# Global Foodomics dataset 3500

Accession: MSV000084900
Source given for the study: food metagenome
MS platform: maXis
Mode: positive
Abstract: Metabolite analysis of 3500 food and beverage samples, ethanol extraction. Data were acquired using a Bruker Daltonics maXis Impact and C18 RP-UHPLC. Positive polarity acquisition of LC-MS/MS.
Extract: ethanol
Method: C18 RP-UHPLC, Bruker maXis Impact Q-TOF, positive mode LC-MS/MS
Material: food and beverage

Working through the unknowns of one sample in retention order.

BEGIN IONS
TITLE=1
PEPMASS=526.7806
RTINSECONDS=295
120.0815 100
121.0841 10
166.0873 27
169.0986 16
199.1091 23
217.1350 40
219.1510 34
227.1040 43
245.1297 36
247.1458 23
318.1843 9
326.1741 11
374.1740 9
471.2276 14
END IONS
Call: By mass alone: 166.0873 C9H12NO2+, 120.0815 C8H10N+.

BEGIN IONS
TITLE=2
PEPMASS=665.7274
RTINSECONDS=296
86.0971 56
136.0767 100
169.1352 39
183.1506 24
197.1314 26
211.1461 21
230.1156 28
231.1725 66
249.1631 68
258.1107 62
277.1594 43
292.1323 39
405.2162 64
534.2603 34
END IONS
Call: By mass alone: 136.0767 C8H10NO+, 86.0971 C5H12N+.

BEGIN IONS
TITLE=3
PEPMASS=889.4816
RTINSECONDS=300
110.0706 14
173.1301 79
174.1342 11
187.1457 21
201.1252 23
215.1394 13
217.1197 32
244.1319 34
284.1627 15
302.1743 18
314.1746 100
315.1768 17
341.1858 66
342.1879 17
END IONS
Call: Best ion formula, uncertain: C44H73O18+. A better scan would help confirm this. Much of the strong signal is not assigned to this ion.

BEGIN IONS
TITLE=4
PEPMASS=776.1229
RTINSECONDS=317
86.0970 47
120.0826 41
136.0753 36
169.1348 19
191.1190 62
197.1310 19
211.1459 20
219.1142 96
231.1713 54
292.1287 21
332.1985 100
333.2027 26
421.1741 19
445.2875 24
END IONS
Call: By mass alone: 86.0970 C5H12N+.

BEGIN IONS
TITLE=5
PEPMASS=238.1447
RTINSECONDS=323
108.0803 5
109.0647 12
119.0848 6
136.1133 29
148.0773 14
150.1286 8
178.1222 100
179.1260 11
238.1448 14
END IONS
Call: Likely formula C13H19NO3 ([M+H]+, ion C13H20NO3+). (p = 0.86).
Fragment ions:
- 238.1448 C13H20NO3+ precursor
- 178.1222 C11H16NO+ (C2H4O2 lost)
- 150.1286 C10H16N+ (C3H4O3 lost)
- 119.0848 C9H11+ (C4H9NO3 lost)
- 109.0647 C7H9O+ (C6H11NO2 lost)
- 108.0803 C7H10N+ (C6H10O3 lost)

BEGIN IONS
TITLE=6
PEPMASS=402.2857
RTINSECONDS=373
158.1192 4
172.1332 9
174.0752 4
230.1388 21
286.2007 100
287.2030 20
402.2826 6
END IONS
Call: [M+H]+ of C21H39NO6; best candidate, uncertain: butyl 3-[bis(3-butoxy-3-oxopropyl)amino]propanoate, CCCCOC(=O)CCN(CCC(=O)OCCCC)CCC(=O)OCCCC. (p = 0.54).
Possible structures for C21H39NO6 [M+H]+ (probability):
- 54% butyl 3-[bis(3-butoxy-3-oxopropyl)amino]propanoate, CCCCOC(=O)CCN(CCC(=O)OCCCC)CCC(=O)OCCCC
- 9% CC(C)COC(=O)CCN(CCC(=O)OCC(C)C)CCC(=O)OCC(C)C
- 37% not listed
Fragment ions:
- 402.2826 C21H40NO6+ precursor
- 286.2007 C15H28NO4+ (C6H12O2 lost)
- 230.1388 C11H20NO4+ (C10H20O2 lost)
- 172.1332 C9H18NO2+

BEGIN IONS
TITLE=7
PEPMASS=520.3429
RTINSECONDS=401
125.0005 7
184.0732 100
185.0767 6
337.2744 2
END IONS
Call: Likely the lipid LPC 18:2 (C26H50NO7P, [M+H]+). (p = 0.84).
Fragment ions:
- 184.0732 C5H15NO4P+
- 125.0005 C2H6O4P+

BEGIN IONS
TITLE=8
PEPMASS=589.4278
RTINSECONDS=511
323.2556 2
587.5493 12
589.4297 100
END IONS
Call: Best ion formula, uncertain: C30H62NaO9+. Another ion of the same compound would help confirm this.

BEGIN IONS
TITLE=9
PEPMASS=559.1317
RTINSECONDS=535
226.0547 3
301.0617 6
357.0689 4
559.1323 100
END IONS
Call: Reads as siloxane background ion. A better scan would help confirm this. (p = 0.93)

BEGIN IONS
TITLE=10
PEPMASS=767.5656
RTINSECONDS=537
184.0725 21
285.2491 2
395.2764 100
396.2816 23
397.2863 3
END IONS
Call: Best ion formula, uncertain: C42H80NaO10+. (p = 0.74).
Fragment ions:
- 395.2764 C21H40NaO5+
- 184.0725 C9H12O4+•

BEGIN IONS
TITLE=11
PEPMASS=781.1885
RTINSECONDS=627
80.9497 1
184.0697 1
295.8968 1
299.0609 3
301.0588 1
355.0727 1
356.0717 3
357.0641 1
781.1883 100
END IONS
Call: Reads as siloxane background ion. (p = 0.95)

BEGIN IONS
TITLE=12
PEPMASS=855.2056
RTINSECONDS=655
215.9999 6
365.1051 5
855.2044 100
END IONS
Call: Reads as siloxane background ion. A better scan would help confirm this. (p = 0.93)

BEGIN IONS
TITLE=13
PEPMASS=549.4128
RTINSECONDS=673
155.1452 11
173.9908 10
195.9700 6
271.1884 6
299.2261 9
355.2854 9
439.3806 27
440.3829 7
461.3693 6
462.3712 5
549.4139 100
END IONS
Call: The ion is C31H58NaO6+. A better scan would help confirm this.

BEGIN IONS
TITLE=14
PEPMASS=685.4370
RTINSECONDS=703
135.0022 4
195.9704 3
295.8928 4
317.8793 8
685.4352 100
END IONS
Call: The ion is C42H63NaO4P+. Another ion of the same compound would help confirm this.

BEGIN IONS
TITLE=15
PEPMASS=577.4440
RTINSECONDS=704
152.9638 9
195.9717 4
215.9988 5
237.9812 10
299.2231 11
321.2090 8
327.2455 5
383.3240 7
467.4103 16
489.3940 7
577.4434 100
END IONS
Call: Best ion formula, uncertain: C33H62NaO6+. A better scan would help confirm this.
